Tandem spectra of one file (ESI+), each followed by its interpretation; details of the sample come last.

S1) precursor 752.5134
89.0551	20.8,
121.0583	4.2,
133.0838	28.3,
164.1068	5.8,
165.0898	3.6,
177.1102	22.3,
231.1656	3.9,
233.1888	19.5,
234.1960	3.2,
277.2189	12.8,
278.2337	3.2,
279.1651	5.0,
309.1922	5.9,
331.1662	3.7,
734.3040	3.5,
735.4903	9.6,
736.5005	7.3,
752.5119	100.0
Best ion formula, uncertain: C38H74NO13+. Confidence 0.66. It comes off at 591 s.
Structure candidates for C38H70O13 [M+NH4]+, most likely first: CCCCCCCCc1ccc(OCCOCCOCCOCCOCCOCCOCCOCCOCCOCCOCCOCCO)cc1 10% | CC(C)(C)CC(C)(C)c1ccc(OCCOCCOCCOCCOCCOCCOCCOCCOCCOCCOCCOCCO)cc1 6% | something else 84%

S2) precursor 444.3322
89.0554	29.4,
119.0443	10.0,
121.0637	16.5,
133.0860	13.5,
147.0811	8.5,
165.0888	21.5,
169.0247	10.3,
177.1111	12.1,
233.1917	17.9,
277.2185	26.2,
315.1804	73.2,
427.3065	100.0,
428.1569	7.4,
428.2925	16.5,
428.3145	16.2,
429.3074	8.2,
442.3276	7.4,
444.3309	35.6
Mass differences fit NH3 to 427.3065. Best ion formula, uncertain: C24H46NO6+. Confidence 0.80. It comes off at 591 s.
Structure candidates for C24H42O6 [M+NH4]+, most likely first: CCCCCCCCc1ccc(OCCOCCOCCOCCOCCO)cc1 18% | CCCCCC(C)(C)c1ccc(OCCOCCOCCOCCOCCO)cc1 6% | something else 76%

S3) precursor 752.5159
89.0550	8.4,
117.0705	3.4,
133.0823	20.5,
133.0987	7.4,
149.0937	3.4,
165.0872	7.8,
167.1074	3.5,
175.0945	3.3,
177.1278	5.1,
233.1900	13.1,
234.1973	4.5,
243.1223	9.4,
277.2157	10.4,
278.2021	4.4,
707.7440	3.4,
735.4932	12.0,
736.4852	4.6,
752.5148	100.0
Best ion formula, uncertain: C38H74NO13+. It comes off at 593 s.

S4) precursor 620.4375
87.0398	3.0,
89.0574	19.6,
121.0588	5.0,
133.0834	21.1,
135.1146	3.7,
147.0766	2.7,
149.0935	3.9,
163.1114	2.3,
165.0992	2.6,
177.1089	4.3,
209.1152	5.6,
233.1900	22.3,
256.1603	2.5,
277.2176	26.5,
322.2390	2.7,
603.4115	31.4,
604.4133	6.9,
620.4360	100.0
Mass differences fit NH3 to 603.4115. [M+NH4]+ of C32H58O10; best candidate, uncertain: Igepal CA, CC(C)(C)CC(C)(C)c1ccc(OCCOCCOCCOCCOCCOCCOCCOCCOCCO)cc1. Likely class: Benzene and substituted derivatives. Confidence 0.55. It comes off at 585 s.
Structure candidates for C32H58O10 [M+NH4]+, most likely first: Igepal CA, CC(C)(C)CC(C)(C)c1ccc(OCCOCCOCCOCCOCCOCCOCCOCCOCCO)cc1 55% | CCCCCCCCc1ccc(OCCOCCOCCOCCOCCOCCOCCOCCOCCO)cc1 13% | something else 32%

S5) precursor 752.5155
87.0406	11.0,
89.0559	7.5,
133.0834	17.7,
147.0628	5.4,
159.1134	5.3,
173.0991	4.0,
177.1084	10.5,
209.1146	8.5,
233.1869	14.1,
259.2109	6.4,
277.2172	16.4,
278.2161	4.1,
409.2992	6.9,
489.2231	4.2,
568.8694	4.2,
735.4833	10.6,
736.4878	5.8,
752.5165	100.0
Mass differences fit NH3 to 735.4833. Best ion formula, uncertain: C38H74NO13+. It comes off at 590 s.

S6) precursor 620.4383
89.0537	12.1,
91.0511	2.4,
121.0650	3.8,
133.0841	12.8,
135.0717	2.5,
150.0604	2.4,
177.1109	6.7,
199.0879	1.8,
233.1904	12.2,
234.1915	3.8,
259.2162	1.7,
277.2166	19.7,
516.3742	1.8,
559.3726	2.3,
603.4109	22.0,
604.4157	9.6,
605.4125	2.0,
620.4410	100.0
Mass differences fit NH3 to 603.4109. [M+NH4]+ of C32H58O10; best candidate, uncertain: Igepal CA, CC(C)(C)CC(C)(C)c1ccc(OCCOCCOCCOCCOCCOCCOCCOCCOCCO)cc1. Likely class: Benzene and substituted derivatives. Confidence 0.56. It comes off at 597 s.
Structure candidates for C32H58O10 [M+NH4]+, most likely first: Igepal CA, CC(C)(C)CC(C)(C)c1ccc(OCCOCCOCCOCCOCCOCCOCCOCCOCCO)cc1 56% | CCCCCCCCc1ccc(OCCOCCOCCOCCOCCOCCOCCOCCOCCO)cc1 13% | something else 31%

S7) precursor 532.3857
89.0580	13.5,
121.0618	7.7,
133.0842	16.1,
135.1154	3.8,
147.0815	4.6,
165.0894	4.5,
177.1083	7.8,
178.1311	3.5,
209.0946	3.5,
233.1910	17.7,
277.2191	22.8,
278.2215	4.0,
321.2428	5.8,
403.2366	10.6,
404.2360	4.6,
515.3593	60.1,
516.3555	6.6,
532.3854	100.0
Mass differences fit NH3 to 515.3593. Likely CC(C)(C)CC(C)(C)c1ccc(OCCOCCOCCOCCOCCOCCOCCO)cc1 (C28H50O8, [M+NH4]+). Likely class: Benzene and substituted derivatives. Confidence 0.74. It comes off at 585 s.
Structure candidates for C28H50O8 [M+NH4]+, most likely first: CC(C)(C)CC(C)(C)c1ccc(OCCOCCOCCOCCOCCOCCOCCO)cc1 74% | CCCCCC(C)(C)c1ccc(OCCOCCOCCOCCOCCOCCOCCO)cc1 4% | something else 22%

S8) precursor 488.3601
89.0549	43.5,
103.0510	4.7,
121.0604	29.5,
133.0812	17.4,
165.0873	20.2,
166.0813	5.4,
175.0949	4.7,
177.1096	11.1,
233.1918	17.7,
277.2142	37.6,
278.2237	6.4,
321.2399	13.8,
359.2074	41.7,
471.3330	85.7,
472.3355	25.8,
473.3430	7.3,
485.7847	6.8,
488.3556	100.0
Mass differences fit NH3 to 471.3330. Composition C26H50NO7+; not identified further. A better scan would help confirm this. It comes off at 587 s.

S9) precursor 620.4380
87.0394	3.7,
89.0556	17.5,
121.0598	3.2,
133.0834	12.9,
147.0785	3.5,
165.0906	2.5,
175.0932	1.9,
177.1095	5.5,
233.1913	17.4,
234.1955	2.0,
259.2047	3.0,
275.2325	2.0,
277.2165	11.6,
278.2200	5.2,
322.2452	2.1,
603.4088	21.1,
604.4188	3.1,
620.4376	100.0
Mass differences fit NH3 to 603.4088. Ion C32H62NO10+, likely [M+NH4]+ of C32H58O10; structure open. A better scan would help confirm this. Confidence 0.90. It comes off at 599 s.
Structure candidates for C32H58O10 [M+NH4]+, most likely first: CCCCCCCCc1ccc(OCCOCCOCCOCCOCCOCCOCCOCCOCCO)cc1 30% | Igepal CA, CC(C)(C)CC(C)(C)c1ccc(OCCOCCOCCOCCOCCOCCOCCOCCOCCO)cc1 19% | CCCCCCCCc1ccccc1OCCOCCOCCOCCOCCOCCOCCOCCOCCO 6% | something else 45%

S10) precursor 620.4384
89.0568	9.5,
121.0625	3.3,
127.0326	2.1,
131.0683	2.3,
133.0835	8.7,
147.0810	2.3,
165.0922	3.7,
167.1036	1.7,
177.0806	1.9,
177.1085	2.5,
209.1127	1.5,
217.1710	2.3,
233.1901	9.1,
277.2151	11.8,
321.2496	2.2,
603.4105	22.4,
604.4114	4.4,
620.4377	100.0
Mass differences fit NH3 to 603.4105. [M+NH4]+ of C32H58O10; best candidate, uncertain: Igepal CA, CC(C)(C)CC(C)(C)c1ccc(OCCOCCOCCOCCOCCOCCOCCOCCOCCO)cc1. Likely class: Benzene and substituted derivatives. Confidence 0.56. It comes off at 598 s.
Structure candidates for C32H58O10 [M+NH4]+, most likely first: Igepal CA, CC(C)(C)CC(C)(C)c1ccc(OCCOCCOCCOCCOCCOCCOCCOCCOCCO)cc1 56% | CCCCCCCCc1ccc(OCCOCCOCCOCCOCCOCCOCCOCCOCCO)cc1 13% | something else 31%

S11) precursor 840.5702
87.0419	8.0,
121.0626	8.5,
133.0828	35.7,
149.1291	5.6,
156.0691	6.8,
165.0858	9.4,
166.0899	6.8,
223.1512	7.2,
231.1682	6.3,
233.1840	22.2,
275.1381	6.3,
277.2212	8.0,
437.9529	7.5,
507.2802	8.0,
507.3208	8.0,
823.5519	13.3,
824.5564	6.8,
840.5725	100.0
Best ion formula, uncertain: C42H82NO15+. This spectrum alone may not be enough to confirm it. It comes off at 597 s.

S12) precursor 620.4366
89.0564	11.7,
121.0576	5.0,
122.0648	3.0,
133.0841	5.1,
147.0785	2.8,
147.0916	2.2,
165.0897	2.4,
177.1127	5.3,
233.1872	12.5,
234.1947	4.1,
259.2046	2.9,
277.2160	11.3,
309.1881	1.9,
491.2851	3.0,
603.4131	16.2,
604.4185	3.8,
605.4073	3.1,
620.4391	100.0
[M+NH4]+ of C32H58O10; best candidate, uncertain: Igepal CA, CC(C)(C)CC(C)(C)c1ccc(OCCOCCOCCOCCOCCOCCOCCOCCOCCO)cc1. Likely class: Benzene and substituted derivatives. Confidence 0.55. It comes off at 595 s.
Structure candidates for C32H58O10 [M+NH4]+, most likely first: Igepal CA, CC(C)(C)CC(C)(C)c1ccc(OCCOCCOCCOCCOCCOCCOCCOCCOCCO)cc1 55% | CCCCCCCCc1ccc(OCCOCCOCCOCCOCCOCCOCCOCCOCCO)cc1 13% | something else 32%

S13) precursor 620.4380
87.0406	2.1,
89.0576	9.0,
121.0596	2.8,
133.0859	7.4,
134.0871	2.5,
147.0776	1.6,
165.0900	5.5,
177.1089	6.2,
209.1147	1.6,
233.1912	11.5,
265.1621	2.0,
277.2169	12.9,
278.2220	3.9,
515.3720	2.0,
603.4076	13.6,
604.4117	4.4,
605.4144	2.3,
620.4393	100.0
Mass differences fit NH3 to 603.4076. [M+NH4]+ of C32H58O10; best candidate, uncertain: Igepal CA, CC(C)(C)CC(C)(C)c1ccc(OCCOCCOCCOCCOCCOCCOCCOCCOCCO)cc1. Likely class: Benzene and substituted derivatives. Confidence 0.56. It comes off at 588 s.
Structure candidates for C32H58O10 [M+NH4]+, most likely first: Igepal CA, CC(C)(C)CC(C)(C)c1ccc(OCCOCCOCCOCCOCCOCCOCCOCCOCCO)cc1 56% | CCCCCCCCc1ccc(OCCOCCOCCOCCOCCOCCOCCOCCOCCO)cc1 13% | something else 31%

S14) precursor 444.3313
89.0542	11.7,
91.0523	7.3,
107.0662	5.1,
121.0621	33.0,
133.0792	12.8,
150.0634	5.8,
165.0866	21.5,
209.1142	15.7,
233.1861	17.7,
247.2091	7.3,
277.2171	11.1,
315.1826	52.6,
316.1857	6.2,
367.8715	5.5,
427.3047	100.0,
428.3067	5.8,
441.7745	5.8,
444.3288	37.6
Mass differences fit NH3 to 427.3047. Composition C24H46NO6+; not identified further. A better scan would help confirm this. It comes off at 593 s.

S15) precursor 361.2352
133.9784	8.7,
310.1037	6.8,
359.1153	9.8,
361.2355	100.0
Best ion formula, uncertain: C22H33O4+. A better scan would help confirm this. It comes off at 599 s.

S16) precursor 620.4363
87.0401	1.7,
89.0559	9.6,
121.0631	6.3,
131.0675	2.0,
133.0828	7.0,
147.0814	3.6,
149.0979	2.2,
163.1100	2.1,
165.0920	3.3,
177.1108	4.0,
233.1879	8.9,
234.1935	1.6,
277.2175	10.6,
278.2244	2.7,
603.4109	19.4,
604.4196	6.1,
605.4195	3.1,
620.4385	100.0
Mass differences fit NH3 to 603.4109. [M+NH4]+ of C32H58O10; best candidate, uncertain: Igepal CA, CC(C)(C)CC(C)(C)c1ccc(OCCOCCOCCOCCOCCOCCOCCOCCOCCO)cc1. Likely class: Benzene and substituted derivatives. Confidence 0.57. It comes off at 593 s.
Structure candidates for C32H58O10 [M+NH4]+, most likely first: Igepal CA, CC(C)(C)CC(C)(C)c1ccc(OCCOCCOCCOCCOCCOCCOCCOCCOCCO)cc1 57% | CCCCCCCCc1ccc(OCCOCCOCCOCCOCCOCCOCCOCCOCCO)cc1 13% | something else 30%

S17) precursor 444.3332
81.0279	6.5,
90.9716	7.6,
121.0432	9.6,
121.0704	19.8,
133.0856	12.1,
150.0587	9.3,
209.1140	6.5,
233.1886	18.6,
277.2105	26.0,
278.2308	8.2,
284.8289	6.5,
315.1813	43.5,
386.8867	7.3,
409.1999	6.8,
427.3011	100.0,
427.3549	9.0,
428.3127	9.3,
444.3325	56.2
Likely CC(C)(C)CC(C)(C)c1ccc(OCCOCCOCCOCCOCCO)cc1 (C24H42O6, [M+NH4]+). Likely class: Benzene and substituted derivatives. A better scan would help confirm this. Confidence 0.73. It comes off at 590 s.
Structure candidates for C24H42O6 [M+NH4]+, most likely first: CC(C)(C)CC(C)(C)c1ccc(OCCOCCOCCOCCOCCO)cc1 73% | something else 27%

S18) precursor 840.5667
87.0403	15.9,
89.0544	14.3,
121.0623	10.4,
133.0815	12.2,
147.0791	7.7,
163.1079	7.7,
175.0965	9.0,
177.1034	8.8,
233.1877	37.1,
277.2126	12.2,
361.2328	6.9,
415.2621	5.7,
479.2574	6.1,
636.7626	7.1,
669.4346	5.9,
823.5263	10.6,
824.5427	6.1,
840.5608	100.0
Best ion formula, uncertain: C42H82NO15+. This spectrum alone may not be enough to confirm it. It comes off at 594 s.

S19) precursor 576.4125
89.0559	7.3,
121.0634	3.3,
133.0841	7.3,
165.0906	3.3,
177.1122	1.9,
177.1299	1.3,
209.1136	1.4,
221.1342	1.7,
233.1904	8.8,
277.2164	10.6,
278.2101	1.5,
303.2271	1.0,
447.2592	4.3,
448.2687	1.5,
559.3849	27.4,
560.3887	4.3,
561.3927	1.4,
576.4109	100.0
Mass differences fit NH3 to 559.3849. [M+NH4]+ of C30H54O9; best candidate, uncertain: Anapoe-X-114, CC(C)(C)CC(C)(C)c1ccc(OCCOCCOCCOCCOCCOCCOCCOCCO)cc1. Likely class: Benzene and substituted derivatives. Confidence 0.57. It comes off at 587 s.
Structure candidates for C30H54O9 [M+NH4]+, most likely first: Anapoe-X-114, CC(C)(C)CC(C)(C)c1ccc(OCCOCCOCCOCCOCCOCCOCCOCCO)cc1 57% | CCCCCCCCc1ccc(OCCOCCOCCOCCOCCOCCOCCOCCO)cc1 4% | something else 39%

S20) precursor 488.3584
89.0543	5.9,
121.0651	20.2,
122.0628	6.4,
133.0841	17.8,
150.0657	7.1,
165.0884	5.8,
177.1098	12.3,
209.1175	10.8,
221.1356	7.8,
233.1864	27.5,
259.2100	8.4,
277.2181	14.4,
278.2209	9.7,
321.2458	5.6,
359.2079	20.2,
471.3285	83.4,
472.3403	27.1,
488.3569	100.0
Mass differences fit NH3 to 471.3285. Ion C26H50NO7+, likely [M+NH4]+ of C26H46O7; structure open. Likely class: Benzene and substituted derivatives. A better scan would help confirm this. Confidence 0.92. It comes off at 588 s.
Structure candidates for C26H46O7 [M+NH4]+, most likely first: CC(C)(C)CC(C)(C)c1ccc(OCCOCCOCCOCCOCCOCCO)cc1 47% | something else 53%

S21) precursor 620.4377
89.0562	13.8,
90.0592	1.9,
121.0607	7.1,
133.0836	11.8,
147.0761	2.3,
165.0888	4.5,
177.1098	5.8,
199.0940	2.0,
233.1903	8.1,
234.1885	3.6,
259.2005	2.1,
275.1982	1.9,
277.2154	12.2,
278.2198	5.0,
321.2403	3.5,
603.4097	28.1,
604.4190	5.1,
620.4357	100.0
Mass differences fit NH3 to 603.4097. [M+NH4]+ of C32H58O10; best candidate, uncertain: Igepal CA, CC(C)(C)CC(C)(C)c1ccc(OCCOCCOCCOCCOCCOCCOCCOCCOCCO)cc1. Likely class: Benzene and substituted derivatives. Confidence 0.56. It comes off at 589 s.
Structure candidates for C32H58O10 [M+NH4]+, most likely first: Igepal CA, CC(C)(C)CC(C)(C)c1ccc(OCCOCCOCCOCCOCCOCCOCCOCCOCCO)cc1 56% | CCCCCCCCc1ccc(OCCOCCOCCOCCOCCOCCOCCOCCOCCO)cc1 13% | something else 31%

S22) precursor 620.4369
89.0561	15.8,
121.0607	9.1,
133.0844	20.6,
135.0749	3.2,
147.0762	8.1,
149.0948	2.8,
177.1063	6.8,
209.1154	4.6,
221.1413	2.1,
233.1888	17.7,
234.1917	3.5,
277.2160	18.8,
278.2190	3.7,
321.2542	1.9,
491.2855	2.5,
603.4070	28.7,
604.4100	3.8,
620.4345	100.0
Mass differences fit NH3 to 603.4070. [M+NH4]+ of C32H58O10; best candidate, uncertain: Igepal CA, CC(C)(C)CC(C)(C)c1ccc(OCCOCCOCCOCCOCCOCCOCCOCCOCCO)cc1. Likely class: Benzene and substituted derivatives. Confidence 0.57. It comes off at 595 s.
Structure candidates for C32H58O10 [M+NH4]+, most likely first: Igepal CA, CC(C)(C)CC(C)(C)c1ccc(OCCOCCOCCOCCOCCOCCOCCOCCOCCO)cc1 57% | CCCCCCCCc1ccc(OCCOCCOCCOCCOCCOCCOCCOCCOCCO)cc1 13% | something else 30%

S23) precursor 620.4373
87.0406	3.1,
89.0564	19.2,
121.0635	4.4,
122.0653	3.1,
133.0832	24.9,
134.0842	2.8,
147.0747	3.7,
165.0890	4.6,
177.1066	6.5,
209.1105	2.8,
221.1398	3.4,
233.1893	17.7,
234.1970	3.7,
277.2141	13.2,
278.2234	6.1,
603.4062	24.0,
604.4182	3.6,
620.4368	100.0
Mass differences fit NH3 to 603.4062. Composition C32H62NO10+; not identified further. Likely class: Benzene and substituted derivatives. Confidence 0.99. It comes off at 587 s.

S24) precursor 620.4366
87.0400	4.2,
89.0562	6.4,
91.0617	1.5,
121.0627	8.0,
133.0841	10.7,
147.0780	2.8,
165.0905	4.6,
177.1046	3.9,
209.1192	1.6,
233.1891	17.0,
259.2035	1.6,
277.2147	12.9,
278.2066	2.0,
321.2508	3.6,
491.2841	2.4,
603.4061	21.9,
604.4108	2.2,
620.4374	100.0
Mass differences fit NH3 to 603.4061. [M+NH4]+ of C32H58O10; best candidate, uncertain: Igepal CA, CC(C)(C)CC(C)(C)c1ccc(OCCOCCOCCOCCOCCOCCOCCOCCOCCO)cc1. Likely class: Benzene and substituted derivatives. Confidence 0.54. It comes off at 594 s.
Structure candidates for C32H58O10 [M+NH4]+, most likely first: Igepal CA, CC(C)(C)CC(C)(C)c1ccc(OCCOCCOCCOCCOCCOCCOCCOCCOCCO)cc1 54% | CCCCCCCCc1ccc(OCCOCCOCCOCCOCCOCCOCCOCCOCCO)cc1 13% | something else 33%

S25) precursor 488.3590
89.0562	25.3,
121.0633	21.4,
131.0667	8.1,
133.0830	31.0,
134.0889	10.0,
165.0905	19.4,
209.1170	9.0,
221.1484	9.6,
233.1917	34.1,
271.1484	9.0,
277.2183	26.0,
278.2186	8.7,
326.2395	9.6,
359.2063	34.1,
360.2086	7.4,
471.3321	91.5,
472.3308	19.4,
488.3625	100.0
Mass differences fit NH3 to 471.3321. No formula scored well. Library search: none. It comes off at 590 s.

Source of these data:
Organism: Citrus sinensis
Instrument: maXis 4G
Extract: ethanol (100%)
Material: leaf
Data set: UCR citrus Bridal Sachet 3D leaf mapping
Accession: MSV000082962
